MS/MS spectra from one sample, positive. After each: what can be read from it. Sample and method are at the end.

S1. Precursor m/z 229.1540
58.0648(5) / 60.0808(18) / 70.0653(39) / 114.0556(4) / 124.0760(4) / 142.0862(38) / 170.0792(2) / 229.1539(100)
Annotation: Likely Tmap, CC(C(=O)N1CCCC1C(=O)[O-])[N+](C)(C)C (C11H21N2O3, [M]+). Confidence 0.70. Retention 1323 s.
Candidates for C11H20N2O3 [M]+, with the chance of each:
  Tmap, CC(C(=O)N1CCCC1C(=O)[O-])[N+](C)(C)C, p=0.70
  none of these, p=0.30
Assigned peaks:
  229.1539 precursor
  142.0862 C7H12NO2+ (loss of C4H9NO)
  124.0760 C7H10NO+
  114.0556 C5H8NO2+
  70.0653 C4H8N+ pyrrolinium (proline/pyrrolidine immonium)
  60.0808 C3H10N+ protonated trimethylamine
  58.0648 C3H8N+

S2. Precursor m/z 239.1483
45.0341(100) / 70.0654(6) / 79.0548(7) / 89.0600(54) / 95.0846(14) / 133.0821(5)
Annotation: [M+H]+ of C10H22O6; probably pentaethylene glycol, OCCOCCOCCOCCOCCO or a near isomer. Class: Organooxygen compounds. Confidence 0.79. Retention 1322 s.
Candidates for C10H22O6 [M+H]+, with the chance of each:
  pentaethylene glycol, OCCOCCOCCOCCOCCO, p=0.37
  none of these, p=0.63
Assigned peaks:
  95.0846 C7H11+
  89.0600 C4H9O2+
  79.0548 C6H7+
  45.0341 C2H5O+

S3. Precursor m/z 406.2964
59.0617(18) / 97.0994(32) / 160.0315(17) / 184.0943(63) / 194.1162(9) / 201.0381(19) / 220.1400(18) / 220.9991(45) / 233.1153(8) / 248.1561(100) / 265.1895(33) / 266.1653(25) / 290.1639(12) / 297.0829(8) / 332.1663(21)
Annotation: Best ion formula, uncertain: C24H40NO4+. This scan alone may not settle the call. Much of the strong signal is not assigned to this ion. Retention 1308 s.

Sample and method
Organism or sample type: Homo sapiens
MS platform: 6545 Q-TOF LC/MS
Sample: dose: 15 uL injection
Data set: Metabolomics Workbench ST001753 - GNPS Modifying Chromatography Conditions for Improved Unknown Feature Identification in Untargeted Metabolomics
Keywords: GNPS
Accession: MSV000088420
